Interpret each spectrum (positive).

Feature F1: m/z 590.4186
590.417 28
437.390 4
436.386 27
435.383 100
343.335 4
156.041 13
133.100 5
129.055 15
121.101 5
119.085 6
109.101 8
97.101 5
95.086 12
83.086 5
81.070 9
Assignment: A weak lead: LPE 26:2, C31H60NO7P, [M+H]+. (p = 0.68). tR 905 s.
Peak assignments: 81.070 C6H9+; 83.086 C6H11+; 95.086 C7H11+; 97.101 C7H13+; 109.101 C8H13+; 119.085 C9H11+; 121.101 C9H13+; 129.055 C6H9O3+; 133.100 C10H13+; 156.041 C3H11NO4P+; 343.335 C25H43+; 435.383 C28H51O3+; 590.417 C31H61NO7P+ (precursor)

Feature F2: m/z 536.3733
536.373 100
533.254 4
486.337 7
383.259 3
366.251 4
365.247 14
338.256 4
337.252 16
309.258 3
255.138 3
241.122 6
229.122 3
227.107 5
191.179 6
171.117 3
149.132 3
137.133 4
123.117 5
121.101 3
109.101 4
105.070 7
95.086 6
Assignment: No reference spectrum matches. Tentative formulas, best first: C34H50NO4+, score 0.34; C27H55NO7P+, score 0.15. By mass alone: 171.117 C13H15+, 149.132 C11H17+, 137.133 C10H17+, 123.117 C9H15+, 121.101 C9H13+, 109.101 C8H13+, 105.070 C8H9+, 95.086 C7H11+. tR 912 s.

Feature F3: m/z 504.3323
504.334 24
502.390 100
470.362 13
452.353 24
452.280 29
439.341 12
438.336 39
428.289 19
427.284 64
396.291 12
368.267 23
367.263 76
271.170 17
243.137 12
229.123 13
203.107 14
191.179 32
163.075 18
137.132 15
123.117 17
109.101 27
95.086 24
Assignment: Ion formula C29H46NO6+; adduct and structure open. (p = 1.00). tR 872 s.
Peak assignments: 95.086 C7H11+; 109.101 C8H13+; 123.117 C9H15+; 137.132 C10H17+; 163.075 C10H11O2+; 203.107 C13H15O2+; 229.123 C15H17O2+; 243.137 C16H19O2+; 271.170 C18H23O2+; 367.263 C25H35O2+; 396.291 C26H38NO2+; 427.284 C27H39O4+ loss of C2H7NO2; 452.280 C28H38NO4+ loss of CH8O2; 504.334 C29H46NO6+ (precursor)

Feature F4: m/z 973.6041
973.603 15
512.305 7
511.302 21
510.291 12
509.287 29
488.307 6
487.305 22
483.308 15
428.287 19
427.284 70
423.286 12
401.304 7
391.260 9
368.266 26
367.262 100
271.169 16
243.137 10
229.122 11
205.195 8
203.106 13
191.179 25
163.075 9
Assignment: Ion C58H85O12+, likely [2M+H]+ of C29H42O6; structure open. Another ion of the same compound would help confirm this. (p = 0.84). tR 875 s.
Peak assignments: 163.075 C10H11O2+; 203.106 C13H15O2+; 205.195 C15H25+; 229.122 C15H17O2+; 243.137 C16H19O2+; 271.169 C18H23O2+; 367.262 C25H35O2+; 391.260 C27H35O2+; 401.304 C26H41O3+; 423.286 C28H39O3+; 427.284 C27H39O4+; 483.308 C30H43O5+; 487.305 C29H43O6+; 973.603 C58H85O12+ (precursor)

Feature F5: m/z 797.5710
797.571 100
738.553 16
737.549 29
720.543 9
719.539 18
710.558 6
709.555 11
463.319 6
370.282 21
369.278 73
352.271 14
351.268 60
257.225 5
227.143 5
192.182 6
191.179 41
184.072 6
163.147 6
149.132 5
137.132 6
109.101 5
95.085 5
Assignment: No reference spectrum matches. No confident formula. Precursor loses C2H4O2 to 737.549. By mass alone: 149.132 C11H17+, 137.132 C10H17+, 109.101 C8H13+, 95.085 C7H11+. tR 856 s.

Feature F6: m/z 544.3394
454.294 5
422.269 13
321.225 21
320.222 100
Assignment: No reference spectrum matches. Tentative formulas, best first: C28H51NO7P+, score 0.51. Top candidate: [M+H]+ of C28H50NO7P. tR 848 s.

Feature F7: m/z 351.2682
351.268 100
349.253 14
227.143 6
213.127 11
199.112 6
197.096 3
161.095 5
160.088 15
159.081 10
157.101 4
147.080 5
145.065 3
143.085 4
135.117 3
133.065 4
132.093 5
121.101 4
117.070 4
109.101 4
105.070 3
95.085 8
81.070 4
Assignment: Ion formula probably C25H35O+. (p = 0.78). tR 863 s.
Peak assignments: 81.070 C6H9+; 95.085 C7H11+; 105.070 C8H9+; 109.101 C8H13+; 117.070 C9H9+; 121.101 C9H13+; 133.065 C9H9O+; 135.117 C10H15+; 143.085 C11H11+; 145.065 C10H9O+; 147.080 C10H11O+; 157.101 C12H13+; 159.081 C11H11O+; 161.095 C11H13O+; 197.096 C14H13O+; 199.112 C14H15O+; 213.127 C15H17O+; 227.143 C16H19O+; 351.268 C25H35O+ (precursor)
Structure candidates for C25H36O2 [M+H-H2O]+, most likely first: CC1(C)CCCC2(C)C1CCC1(C)C2CC(O)C2(C)c3cocc3C=CC12 12%; CC1(C)CCCC2(C)C1CCC1(C)C2CC(O)C2(C)c3occc3C=CC12 (in silico) 3%; other 85%

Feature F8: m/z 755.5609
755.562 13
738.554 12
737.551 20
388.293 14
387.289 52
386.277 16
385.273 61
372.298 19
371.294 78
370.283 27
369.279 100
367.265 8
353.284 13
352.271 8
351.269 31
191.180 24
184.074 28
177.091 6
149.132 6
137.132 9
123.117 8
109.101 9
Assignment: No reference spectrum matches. No confident formula. Precursor loses H2O to 737.551. By mass alone: 149.132 C11H17+, 137.132 C10H17+, 123.117 C9H15+, 109.101 C8H13+. tR 869 s.

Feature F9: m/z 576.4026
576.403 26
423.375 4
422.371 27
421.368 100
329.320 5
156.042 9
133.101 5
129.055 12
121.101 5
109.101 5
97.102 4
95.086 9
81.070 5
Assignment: Ion formula probably C30H59NO7P+. (p = 0.61). tR 872 s.
Peak assignments: 81.070 C6H9+; 95.086 C7H11+; 97.102 C7H13+; 109.101 C8H13+; 121.101 C9H13+; 129.055 C6H9O3+; 133.101 C10H13+; 156.042 C3H11NO4P+; 329.320 C24H41+; 421.368 C27H49O3+; 576.403 C30H59NO7P+ (precursor)

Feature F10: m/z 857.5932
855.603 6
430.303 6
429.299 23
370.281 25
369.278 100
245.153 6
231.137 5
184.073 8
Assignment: Ion formula probably C54H81O8+. (p = 0.50). tR 900 s.
Peak assignments: 231.137 C15H19O2+; 245.153 C16H21O2+; 369.278 C25H37O2+; 429.299 C27H41O4+

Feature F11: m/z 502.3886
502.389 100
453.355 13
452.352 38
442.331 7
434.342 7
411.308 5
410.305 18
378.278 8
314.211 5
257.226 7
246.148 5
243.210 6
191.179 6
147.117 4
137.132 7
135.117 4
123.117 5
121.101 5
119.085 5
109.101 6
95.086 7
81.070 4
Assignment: Ion formula probably C31H52NO4+. (p = 0.78). tR 893 s.
Peak assignments: 81.070 C6H9+; 95.086 C7H11+; 109.101 C8H13+; 119.085 C9H11+; 121.101 C9H13+; 123.117 C9H15+; 135.117 C10H15+; 137.132 C10H17+; 147.117 C11H15+; 243.210 C18H27+; 246.148 C15H20NO2+; 257.226 C19H29+; 314.211 C20H28NO2+; 434.342 C30H44NO+ loss of CH8O3; 442.331 C28H44NO3+ loss of C3H8O; 452.352 C30H46NO2+ loss of CH6O2; 502.389 C31H52NO4+ (precursor)

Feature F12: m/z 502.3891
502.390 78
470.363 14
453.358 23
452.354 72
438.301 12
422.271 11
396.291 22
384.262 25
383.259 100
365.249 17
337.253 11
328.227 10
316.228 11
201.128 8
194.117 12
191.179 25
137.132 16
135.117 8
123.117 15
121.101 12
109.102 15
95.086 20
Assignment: Ion formula probably C31H52NO4+. tR 817 s.

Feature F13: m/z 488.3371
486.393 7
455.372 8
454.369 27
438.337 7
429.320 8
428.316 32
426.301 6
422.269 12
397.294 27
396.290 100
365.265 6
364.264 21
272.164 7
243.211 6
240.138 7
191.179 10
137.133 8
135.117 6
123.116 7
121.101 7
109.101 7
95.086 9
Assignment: Ion formula probably C29H46NO5+. (p = 0.88). tR 838 s.
Peak assignments: 95.086 C7H11+; 109.101 C8H13+; 121.101 C9H13+; 123.116 C9H15+; 135.117 C10H15+; 137.133 C10H17+; 240.138 C16H18NO+; 243.211 C18H27+; 272.164 C17H22NO2+; 396.290 C26H38NO2+ loss of C3H8O3; 422.269 C27H36NO3+ loss of C2H10O2; 426.301 C27H40NO3+ loss of C2H6O2; 428.316 C27H42NO3+ loss of C2H4O2
Structure candidates for C29H45NO5 [M+H]+, most likely first: COC1CC2C3(C)CCC4C(C)(C)CCCC4(C)C3CC(OC(C)=O)C2(C)C2=C1C(OC)NC2=O 15%; other 85%

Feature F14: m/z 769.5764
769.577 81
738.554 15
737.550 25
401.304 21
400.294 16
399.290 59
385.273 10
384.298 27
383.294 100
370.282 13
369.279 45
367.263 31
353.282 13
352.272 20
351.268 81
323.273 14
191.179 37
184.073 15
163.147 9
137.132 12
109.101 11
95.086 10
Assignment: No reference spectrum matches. No confident formula. Precursor loses CH4O to 737.550. By mass alone: 137.132 C10H17+, 109.101 C8H13+, 95.086 C7H11+. tR 863 s.

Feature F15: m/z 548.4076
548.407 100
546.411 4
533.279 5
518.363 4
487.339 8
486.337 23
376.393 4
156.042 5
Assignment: Probably LPE O-24:2, C29H58NO6P, as [M+H]+. A better scan would help confirm this. (p = 0.70). tR 911 s.
Peak assignments: 156.042 C3H11NO4P+; 376.393 C26H50N+; 486.337 C26H49NO5P+ loss of C3H10O; 518.363 C27H53NO6P+ loss of C2H6; 548.407 C29H59NO6P+ (precursor)

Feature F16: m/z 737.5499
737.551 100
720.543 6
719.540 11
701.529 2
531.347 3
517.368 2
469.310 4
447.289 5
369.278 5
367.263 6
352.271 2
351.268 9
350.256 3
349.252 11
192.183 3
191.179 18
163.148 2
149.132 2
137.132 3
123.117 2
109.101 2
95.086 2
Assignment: Ion formula probably C50H73O4+. (p = 0.77). tR 856 s.
Peak assignments: 95.086 C7H11+; 109.101 C8H13+; 123.117 C9H15+; 137.132 C10H17+; 149.132 C11H17+; 163.148 C12H19+; 349.252 C25H33O+; 351.268 C25H35O+; 367.263 C25H35O2+; 369.278 C25H37O2+; 447.289 C30H39O3+; 469.310 C33H41O2+; 517.368 C35H49O3+; 531.347 C35H47O4+; 701.529 C50H69O2+ loss of 2 H2O; 719.540 C50H71O3+ loss of H2O; 737.551 C50H73O4+ (precursor)

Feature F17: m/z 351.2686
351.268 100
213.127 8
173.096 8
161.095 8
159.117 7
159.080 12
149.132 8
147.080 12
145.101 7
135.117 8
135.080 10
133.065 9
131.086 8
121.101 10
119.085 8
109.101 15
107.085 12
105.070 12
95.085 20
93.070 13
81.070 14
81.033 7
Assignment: Ion formula probably C25H35O+. (p = 0.83). tR 900 s.
Peak assignments: 81.033 C5H5O+; 81.070 C6H9+; 93.070 C7H9+; 95.085 C7H11+; 105.070 C8H9+; 107.085 C8H11+; 109.101 C8H13+; 119.085 C9H11+; 121.101 C9H13+; 131.086 C10H11+; 133.065 C9H9O+; 135.080 C9H11O+; 135.117 C10H15+; 145.101 C11H13+; 147.080 C10H11O+; 149.132 C11H17+; 159.080 C11H11O+; 159.117 C12H15+; 161.095 C11H13O+; 173.096 C12H13O+; 213.127 C15H17O+; 351.268 C25H35O+ (precursor)

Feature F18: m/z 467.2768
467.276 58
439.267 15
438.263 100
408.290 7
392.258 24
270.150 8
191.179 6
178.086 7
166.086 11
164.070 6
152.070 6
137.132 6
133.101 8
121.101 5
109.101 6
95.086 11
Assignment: Ion formula C27H40NaO5+; adduct and structure open. Another ion of the same compound would help confirm this. Some main peaks are unassigned, so the spectrum may be mixed. tR 835 s.

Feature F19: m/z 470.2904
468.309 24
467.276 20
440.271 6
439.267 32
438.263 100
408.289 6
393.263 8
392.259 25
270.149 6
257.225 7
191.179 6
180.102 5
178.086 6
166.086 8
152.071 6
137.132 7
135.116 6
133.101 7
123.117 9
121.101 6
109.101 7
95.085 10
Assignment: Ion formula probably C28H40NO5+. (p = 0.63). tR 834 s.
Peak assignments: 95.085 C7H11+; 109.101 C8H13+; 121.101 C9H13+; 123.117 C9H15+; 133.101 C10H13+; 135.116 C10H15+; 137.132 C10H17+; 152.071 C8H10NO2+; 166.086 C9H12NO2+; 178.086 C10H12NO2+; 180.102 C10H14NO2+; 257.225 C19H29+; 270.149 C17H20NO2+; 392.259 C26H34NO2+ loss of C2H6O3; 408.289 C27H38NO2+ loss of CH2O3; 438.263 C27H36NO4+ loss of CH4O

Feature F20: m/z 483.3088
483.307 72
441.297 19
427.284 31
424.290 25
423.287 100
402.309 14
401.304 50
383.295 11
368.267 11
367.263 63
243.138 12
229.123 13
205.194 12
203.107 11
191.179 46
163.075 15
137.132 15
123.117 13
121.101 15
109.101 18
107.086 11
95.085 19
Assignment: Ion formula probably C28H44NaO5+. Another ion of the same compound would help confirm this. (p = 0.56). tR 867 s.
Peak assignments: 95.085 C7H11+; 107.086 C8H11+; 109.101 C8H13+; 121.101 C9H13+; 123.117 C9H15+; 137.132 C10H17+; 163.075 C10H11O2+; 203.107 C13H15O2+; 205.194 C15H25+; 229.123 C15H17O2+; 243.138 C16H19O2+; 383.295 C26H39O2+; 423.287 C26H40NaO3+ loss of C2H4O2; 441.297 C26H42NaO4+ loss of C2H2O; 483.307 C28H44NaO5+ (precursor)

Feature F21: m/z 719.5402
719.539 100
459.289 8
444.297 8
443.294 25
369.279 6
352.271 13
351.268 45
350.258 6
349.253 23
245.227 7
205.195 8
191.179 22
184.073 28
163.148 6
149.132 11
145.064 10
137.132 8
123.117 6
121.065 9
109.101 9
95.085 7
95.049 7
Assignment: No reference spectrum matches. No confident formula. By mass alone: 163.148 C12H19+, 149.132 C11H17+, 137.132 C10H17+, 123.117 C9H15+, 109.101 C8H13+, 95.085 C7H11+. tR 867 s.

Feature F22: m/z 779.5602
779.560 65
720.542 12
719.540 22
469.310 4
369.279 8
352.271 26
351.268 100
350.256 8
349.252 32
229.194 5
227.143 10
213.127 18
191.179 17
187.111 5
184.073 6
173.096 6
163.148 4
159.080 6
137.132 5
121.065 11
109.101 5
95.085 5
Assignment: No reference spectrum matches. No confident formula. Precursor loses C2H4O2 to 719.540. By mass alone: 137.132 C10H17+, 95.085 C7H11+. tR 861 s.

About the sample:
Organism: Hyrtios (sponge)
Study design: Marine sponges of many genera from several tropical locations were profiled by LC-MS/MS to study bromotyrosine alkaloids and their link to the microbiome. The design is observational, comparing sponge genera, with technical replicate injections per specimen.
Preparation in this study: Freeze-dried sponge tissue extracted in dichloromethane-methanol 1:1, resuspended in methanol; C18 reversed-phase UPLC, Bruker ImpactII Qq-TOF, positive ESI, data-dependent MS/MS.
Material: frozen sponge tissue
Method: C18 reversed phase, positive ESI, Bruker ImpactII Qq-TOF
Extract: dichloromethane-methanol (1:1)
Setting: Solomon Islands
Data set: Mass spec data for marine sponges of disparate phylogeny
Keywords: Marine sponge, Natural products
